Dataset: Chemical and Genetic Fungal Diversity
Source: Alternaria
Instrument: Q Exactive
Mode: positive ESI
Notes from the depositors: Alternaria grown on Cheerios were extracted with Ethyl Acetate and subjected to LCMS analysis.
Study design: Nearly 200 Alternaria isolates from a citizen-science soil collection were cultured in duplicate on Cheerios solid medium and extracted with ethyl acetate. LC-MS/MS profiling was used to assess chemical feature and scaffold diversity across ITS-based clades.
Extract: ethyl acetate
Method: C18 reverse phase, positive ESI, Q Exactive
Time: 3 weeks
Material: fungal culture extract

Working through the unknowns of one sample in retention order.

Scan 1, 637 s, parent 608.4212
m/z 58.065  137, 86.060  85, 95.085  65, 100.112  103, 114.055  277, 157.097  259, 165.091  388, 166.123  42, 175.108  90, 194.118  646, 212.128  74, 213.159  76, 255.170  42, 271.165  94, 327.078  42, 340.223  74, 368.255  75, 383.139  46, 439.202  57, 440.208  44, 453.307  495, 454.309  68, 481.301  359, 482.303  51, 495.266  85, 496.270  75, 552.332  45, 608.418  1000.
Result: Ion formula probably C36H60NNaO3P+. This ion alone may not settle the call.

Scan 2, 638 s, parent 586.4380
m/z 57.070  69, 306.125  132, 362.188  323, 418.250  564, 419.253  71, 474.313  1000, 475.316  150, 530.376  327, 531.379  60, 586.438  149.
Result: Likely formula C36H60NO3P ([M+H]+, ion C36H61NO3P+). Likely class: Benzene and substituted derivatives.
Peak assignments: m/z 57.070 C4H9+; m/z 306.125 C16H21NO3P+; m/z 362.188 C20H29NO3P+; m/z 418.250 C24H37NO3P+; m/z 474.313 C28H45NO3P+; m/z 530.376 C32H53NO3P+; m/z 586.438 C36H61NO3P+ (precursor)
Possible structures for C36H60NO3P [M+H]+ (probability): CCCCN(CCCC)P(=O)(Oc1ccc(C(C)(C)C)cc1C(C)(C)C)Oc1ccc(C(C)(C)C)cc1C(C)(C)C (in silico) 11%; CC(C)(C)c1cc(C(C)(C)C)c(OP(N)(=O)Oc2c(C(C)(C)C)cc(C(C)(C)C)cc2C(C)(C)C)c(C(C)(C)C)c1 (in silico) 3%; other 86%

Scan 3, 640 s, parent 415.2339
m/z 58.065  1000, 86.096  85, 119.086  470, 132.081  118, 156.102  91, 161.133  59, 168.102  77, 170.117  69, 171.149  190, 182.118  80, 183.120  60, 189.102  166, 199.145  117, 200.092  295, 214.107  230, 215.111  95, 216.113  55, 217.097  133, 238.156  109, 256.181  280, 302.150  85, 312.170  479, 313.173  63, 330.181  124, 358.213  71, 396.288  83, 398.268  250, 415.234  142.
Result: [M+H]+ of C22H30N4O4; probably Tentoxin, CC(C)CC1NC(=O)C(C)N(C)C(=O)CNC(=O)C(=Cc2ccccc2)N(C)C1=O or a near isomer. Likely class: Carboxylic acids and derivatives.
Peak assignments: m/z 58.065 C3H8N+; m/z 86.096 C5H12N+; m/z 119.086 C9H11+; m/z 132.081 C9H10N+; m/z 156.102 C8H14NO2+; m/z 161.133 C12H17+; m/z 168.102 C9H14NO2+; m/z 170.117 C9H16NO2+; m/z 171.149 C9H19N2O+; m/z 182.118 C10H16NO2+; m/z 189.102 C11H13N2O+; m/z 199.145 C10H19N2O2+; m/z 200.092 C9H14NO4+; m/z 214.107 C10H16NO4+; m/z 217.097 C12H13N2O2+; m/z 238.156 C12H20N3O2+; m/z 256.181 C16H22N3+; m/z 302.150 C16H20N3O3+; m/z 312.170 C18H22N3O2+; m/z 330.181 C18H24N3O3+; m/z 358.213 C20H28N3O3+; m/z 415.234 C22H31N4O4+ (precursor)
Possible structures for C22H30N4O4 [M+H]+ (probability): Tentoxin, CC(C)CC1NC(=O)C(C)N(C)C(=O)CNC(=O)C(=Cc2ccccc2)N(C)C1=O 71%; CC(C)CC1NC(=O)C(=Cc2ccccc2)N(C)C(=O)CNC(=O)C(C)N(C)C1=O 3%; other 26%

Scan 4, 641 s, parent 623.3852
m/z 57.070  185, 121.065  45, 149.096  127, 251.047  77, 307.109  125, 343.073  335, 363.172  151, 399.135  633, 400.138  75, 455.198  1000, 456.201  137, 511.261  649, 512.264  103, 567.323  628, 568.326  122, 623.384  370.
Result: Neutral losses: C4H8 to 567.323. Small ions: 149.096 C10H13O+, 57.070 C4H9+. Formula candidates: C38H56O5P+ (score 0.27, explains 78%). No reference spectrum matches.

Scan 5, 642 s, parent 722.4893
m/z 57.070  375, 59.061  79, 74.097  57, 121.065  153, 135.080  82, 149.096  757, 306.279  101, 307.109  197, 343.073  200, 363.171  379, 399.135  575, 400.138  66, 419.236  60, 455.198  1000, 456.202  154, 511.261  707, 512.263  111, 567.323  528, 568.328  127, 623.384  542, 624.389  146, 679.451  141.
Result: Small ions: 149.096 C10H13O+, 135.080 C9H11O+, 121.065 C8H9O+, 74.097 C4H12N+, 59.061 C2H7N2+, 57.070 C4H9+. No confident formula. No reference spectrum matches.

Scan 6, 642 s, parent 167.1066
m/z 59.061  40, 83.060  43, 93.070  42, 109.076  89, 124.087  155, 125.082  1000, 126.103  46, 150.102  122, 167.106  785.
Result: Ion formula probably C10H15O2+. This ion alone may not settle the call.

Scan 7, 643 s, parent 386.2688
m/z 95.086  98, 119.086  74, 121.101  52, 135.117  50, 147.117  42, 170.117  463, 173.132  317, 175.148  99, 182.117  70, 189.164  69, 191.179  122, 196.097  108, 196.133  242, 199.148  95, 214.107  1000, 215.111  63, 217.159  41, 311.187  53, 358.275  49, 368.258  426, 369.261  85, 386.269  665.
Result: Likely formula C24H35NO3 ([M+H]+, ion C24H36NO3+).
Peak assignments: m/z 95.086 C7H11+; m/z 119.086 C9H11+; m/z 121.101 C9H13+; m/z 135.117 C10H15+; m/z 147.117 C11H15+; m/z 170.117 C9H16NO2+; m/z 173.132 C13H17+; m/z 175.148 C13H19+; m/z 182.117 C10H16NO2+; m/z 189.164 C14H21+; m/z 191.179 C14H23+; m/z 196.097 C10H14NO3+; m/z 196.133 C11H18NO2+; m/z 199.148 C15H19+; m/z 217.159 C15H21O+; m/z 358.275 C23H36NO2+; m/z 368.258 C24H34NO2+; m/z 386.269 C24H36NO3+ (precursor)

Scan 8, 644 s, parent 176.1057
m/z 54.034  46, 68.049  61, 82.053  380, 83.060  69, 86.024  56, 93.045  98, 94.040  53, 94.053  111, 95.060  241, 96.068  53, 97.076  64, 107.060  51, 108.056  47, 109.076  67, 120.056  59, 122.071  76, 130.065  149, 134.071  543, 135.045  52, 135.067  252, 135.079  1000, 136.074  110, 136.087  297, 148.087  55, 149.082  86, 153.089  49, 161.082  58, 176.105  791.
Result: Neutral losses: C2H6O to 130.065. Small ions: 161.082 C8H9N4+, 149.082 C7H9N4+, 148.087 C8H10N3+, 136.087 C7H10N3+, 135.067 C6H7N4+, 134.071 C7H8N3+, 130.065 C9H8N+, 122.071 C6H8N3+, 120.056 C6H6N3+, 109.076 C6H9N2+, 107.060 C6H7N2+, 68.049 C4H6N+. No confident formula. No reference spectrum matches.
